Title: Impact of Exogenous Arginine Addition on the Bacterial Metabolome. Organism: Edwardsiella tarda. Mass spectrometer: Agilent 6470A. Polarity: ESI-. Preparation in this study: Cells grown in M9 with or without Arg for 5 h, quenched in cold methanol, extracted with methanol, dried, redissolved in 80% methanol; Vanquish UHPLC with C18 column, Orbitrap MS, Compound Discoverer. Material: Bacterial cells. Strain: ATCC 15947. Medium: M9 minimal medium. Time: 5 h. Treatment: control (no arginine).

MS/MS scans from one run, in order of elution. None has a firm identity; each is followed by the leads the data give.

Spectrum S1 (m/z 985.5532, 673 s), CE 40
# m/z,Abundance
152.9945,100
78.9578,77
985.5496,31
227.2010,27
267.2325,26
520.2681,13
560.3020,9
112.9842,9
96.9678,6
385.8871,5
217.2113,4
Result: [2M-H]- of C23H44NO8P; a weak lead is CCCCCCC=CCCCCCCCC(=O)OCC(O)COP(=O)(O)OCCNC(C)=O or something close to it. Class: Glycerophospholipids. Another ion of the same compound would help confirm this. Estimated probability 0.51.
Peak assignments: 78.9578: O3P- | 152.9945: C3H6O5P- | 227.2010: C14H27O2- | 267.2325: C17H31O2- | 985.5496: precursor

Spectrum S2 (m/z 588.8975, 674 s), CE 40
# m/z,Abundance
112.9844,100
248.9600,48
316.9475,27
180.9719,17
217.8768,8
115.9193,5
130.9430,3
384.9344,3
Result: Reads as inorganic or metal-containing ion. Estimated probability 0.80.

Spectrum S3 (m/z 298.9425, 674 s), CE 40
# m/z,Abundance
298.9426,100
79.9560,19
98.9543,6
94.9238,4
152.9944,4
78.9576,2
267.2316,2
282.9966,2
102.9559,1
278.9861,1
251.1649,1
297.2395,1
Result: Reads as inorganic or metal-containing ion. A better scan would help confirm this. Estimated probability 0.78.

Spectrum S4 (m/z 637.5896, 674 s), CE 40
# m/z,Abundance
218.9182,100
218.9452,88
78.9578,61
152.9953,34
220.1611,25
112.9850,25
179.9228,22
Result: Reads as inorganic or metal-containing ion. Estimated probability 0.65.

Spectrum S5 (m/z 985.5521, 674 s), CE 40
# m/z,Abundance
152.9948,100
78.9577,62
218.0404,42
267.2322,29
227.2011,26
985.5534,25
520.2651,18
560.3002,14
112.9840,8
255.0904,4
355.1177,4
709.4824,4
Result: Likely formula C23H44NO8P ([2M-H]-, ion C46H87N2O16P2-). Class: Glycerophospholipids. Another ion of the same compound would help confirm this. Estimated probability 0.87.
Peak assignments: 78.9577: O3P- | 152.9948: C3H6O5P- | 227.2011: C14H27O2- | 267.2322: C17H31O2- | 985.5534: precursor

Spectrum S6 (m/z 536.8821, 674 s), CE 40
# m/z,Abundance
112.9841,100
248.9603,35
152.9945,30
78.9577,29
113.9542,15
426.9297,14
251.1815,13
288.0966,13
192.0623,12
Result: Reads as inorganic or metal-containing ion. Estimated probability 0.80.

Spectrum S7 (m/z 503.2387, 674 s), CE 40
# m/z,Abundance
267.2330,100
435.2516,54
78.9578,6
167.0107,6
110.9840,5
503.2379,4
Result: Probably LPA 18:1, C21H41O7P, as [M-H+HCOONa]-. Another ion of the same compound would help confirm this. Estimated probability 0.75.
Peak assignments: 78.9578: O3P- | 267.2330: C17H31O2- | 435.2516: C21H40O7P- | 503.2379: precursor

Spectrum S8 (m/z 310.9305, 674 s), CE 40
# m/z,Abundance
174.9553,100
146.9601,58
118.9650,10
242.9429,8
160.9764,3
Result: Reads as inorganic or metal-containing ion. Estimated probability 0.80.

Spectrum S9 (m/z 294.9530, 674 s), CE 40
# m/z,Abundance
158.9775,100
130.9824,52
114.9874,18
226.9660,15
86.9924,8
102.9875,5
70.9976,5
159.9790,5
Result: Reads as inorganic or metal-containing ion. Estimated probability 0.80. The spectrum may be mixed.

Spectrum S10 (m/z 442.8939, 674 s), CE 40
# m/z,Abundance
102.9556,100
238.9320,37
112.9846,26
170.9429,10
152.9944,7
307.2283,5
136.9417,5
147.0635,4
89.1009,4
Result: Reads as inorganic or metal-containing ion. Estimated probability 0.80.

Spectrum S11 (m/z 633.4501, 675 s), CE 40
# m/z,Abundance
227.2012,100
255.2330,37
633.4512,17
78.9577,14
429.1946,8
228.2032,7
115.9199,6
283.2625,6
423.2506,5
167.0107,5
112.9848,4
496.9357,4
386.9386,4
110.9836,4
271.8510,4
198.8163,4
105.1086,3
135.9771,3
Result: Likely formula C34H67O8P ([M-H]-, ion C34H66O8P-). Class: Glycerophospholipids. Estimated probability 0.95.
Chance of each structure for C34H67O8P [M-H]-: 0.28 CCCCCCCCCCCCCCCC(=O)OCC(COP(=O)(O)OC)OC(=O)CCCCCCCCCCCCC | 0.22 CCCCCCCCCCCCCCCC(=O)OC(COC(=O)CCCCCCCCCCCCC)COP(=O)(O)OC | 0.50 other
Peak assignments: 78.9577: O3P- | 167.0107: C4H8O5P- | 227.2012: C14H27O2- | 255.2330: C16H31O2- | 283.2625: C18H35O2- | 423.2506: C20H40O7P- | 633.4512: precursor

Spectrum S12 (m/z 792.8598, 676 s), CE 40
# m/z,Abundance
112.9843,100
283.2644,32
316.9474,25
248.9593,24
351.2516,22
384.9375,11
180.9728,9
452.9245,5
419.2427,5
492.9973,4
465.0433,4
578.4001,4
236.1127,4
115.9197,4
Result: Reads as salt cluster ion (C12H8O20F6Na9-). Estimated probability 0.64.

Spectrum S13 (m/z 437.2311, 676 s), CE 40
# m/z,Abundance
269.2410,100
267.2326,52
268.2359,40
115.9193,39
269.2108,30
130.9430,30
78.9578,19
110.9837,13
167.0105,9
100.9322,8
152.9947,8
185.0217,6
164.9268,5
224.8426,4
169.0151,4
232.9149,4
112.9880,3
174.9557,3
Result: Ion formula probably C20H38O8P-. Another ion of the same compound would help confirm this. The spectrum may be mixed.

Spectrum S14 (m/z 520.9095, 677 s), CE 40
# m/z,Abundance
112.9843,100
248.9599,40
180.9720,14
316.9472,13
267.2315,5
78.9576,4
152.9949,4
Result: Reads as inorganic or metal-containing ion. Estimated probability 0.80.

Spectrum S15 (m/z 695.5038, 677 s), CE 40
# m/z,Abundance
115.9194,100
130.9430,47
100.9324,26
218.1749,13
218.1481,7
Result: Reads as inorganic or metal-containing ion. Estimated probability 0.80.

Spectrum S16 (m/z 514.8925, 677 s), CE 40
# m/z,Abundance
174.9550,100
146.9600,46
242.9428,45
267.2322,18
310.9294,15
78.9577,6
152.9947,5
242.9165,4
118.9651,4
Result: Reads as inorganic or metal-containing ion. Estimated probability 0.80.

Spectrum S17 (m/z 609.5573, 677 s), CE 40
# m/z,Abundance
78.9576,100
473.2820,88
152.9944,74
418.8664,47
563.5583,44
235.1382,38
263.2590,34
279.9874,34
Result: Ion formula probably C37H73N2O4-. Much of the strong signal is not assigned to this ion.

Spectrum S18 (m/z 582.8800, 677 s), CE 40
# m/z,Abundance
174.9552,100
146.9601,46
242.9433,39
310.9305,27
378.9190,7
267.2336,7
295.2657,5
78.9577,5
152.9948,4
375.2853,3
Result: Reads as inorganic or metal-containing ion. Estimated probability 0.80.

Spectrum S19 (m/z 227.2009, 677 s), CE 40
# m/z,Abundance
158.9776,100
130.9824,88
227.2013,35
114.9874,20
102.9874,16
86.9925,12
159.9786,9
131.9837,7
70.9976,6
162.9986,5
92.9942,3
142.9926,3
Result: Composition C14H27O2-; not identified further. Possibly formed in the source. Much of the strong signal is not assigned to this ion. The spectrum may be mixed.

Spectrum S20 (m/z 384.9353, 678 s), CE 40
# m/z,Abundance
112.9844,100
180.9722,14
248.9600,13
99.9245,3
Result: Reads as salt cluster ion (C6O6F9Na2-). Estimated probability 0.96.

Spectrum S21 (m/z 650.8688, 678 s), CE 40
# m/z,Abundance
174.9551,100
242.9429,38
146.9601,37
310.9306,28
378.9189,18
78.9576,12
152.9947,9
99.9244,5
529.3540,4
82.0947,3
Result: Reads as inorganic or metal-containing ion. Estimated probability 0.80.

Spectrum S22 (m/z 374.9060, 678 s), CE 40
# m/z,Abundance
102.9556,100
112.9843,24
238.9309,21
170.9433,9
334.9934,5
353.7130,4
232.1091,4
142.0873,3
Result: Reads as salt cluster ion (C5H5O10ClNa5-). Estimated probability 0.97.

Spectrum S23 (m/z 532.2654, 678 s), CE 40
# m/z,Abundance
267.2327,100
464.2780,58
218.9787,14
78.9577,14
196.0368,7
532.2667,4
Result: Candidate ion formulas, none certain: C25H43NO9P-, score 0.50.

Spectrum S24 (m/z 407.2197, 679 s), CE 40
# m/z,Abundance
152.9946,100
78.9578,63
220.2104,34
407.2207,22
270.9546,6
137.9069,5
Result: Probably LPA 16:1, C19H37O7P, as [M-H]-. Estimated probability 0.72.
Peak assignments: 78.9578: O3P- | 152.9946: C3H6O5P- | 407.2207: precursor

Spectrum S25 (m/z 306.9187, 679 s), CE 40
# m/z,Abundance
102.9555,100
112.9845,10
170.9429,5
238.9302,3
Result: Reads as inorganic or metal-containing ion. Estimated probability 0.80.
